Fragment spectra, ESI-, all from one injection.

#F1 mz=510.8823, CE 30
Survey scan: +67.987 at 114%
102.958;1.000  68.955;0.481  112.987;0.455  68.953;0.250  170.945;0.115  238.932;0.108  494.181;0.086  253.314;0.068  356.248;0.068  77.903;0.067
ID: Likely inorganic or metal-containing ion. tR 31.5 min.

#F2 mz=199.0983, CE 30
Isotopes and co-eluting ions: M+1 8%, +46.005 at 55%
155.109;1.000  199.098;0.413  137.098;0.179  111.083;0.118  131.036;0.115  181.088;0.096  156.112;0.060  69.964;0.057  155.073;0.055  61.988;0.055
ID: Best ion formula, uncertain: C10H15O4-. The call may need more than this one scan. tR 30.4 min.
Chance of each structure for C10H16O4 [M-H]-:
  0.12 2-hydroxy-6-oxo-3-prop-1-en-2-ylheptanoic acid, C=C(C)C(CCC(C)=O)C(O)C(=O)O
  0.88 something else
Peak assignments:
  111.083 C7H11O- (loss of C3H4O3)
  131.036 C5H7O4- (loss of C5H8)
  137.098 C9H13O- (loss of CH2O3)
  155.109 C9H15O2- (loss of CO2)
  181.088 C10H13O3- (loss of H2O)
  199.098 precursor

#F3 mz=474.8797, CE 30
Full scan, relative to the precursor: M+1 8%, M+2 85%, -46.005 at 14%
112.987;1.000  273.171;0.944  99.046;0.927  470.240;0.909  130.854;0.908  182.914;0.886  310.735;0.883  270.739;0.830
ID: Likely inorganic or metal-containing ion. tR 31.3 min.

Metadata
Organism: Homo sapiens
Acquired on: Thermo Q Exactive Orbitrap
Material: pancreatic cancer cells
Strain: MiaPaCa-2
Extract: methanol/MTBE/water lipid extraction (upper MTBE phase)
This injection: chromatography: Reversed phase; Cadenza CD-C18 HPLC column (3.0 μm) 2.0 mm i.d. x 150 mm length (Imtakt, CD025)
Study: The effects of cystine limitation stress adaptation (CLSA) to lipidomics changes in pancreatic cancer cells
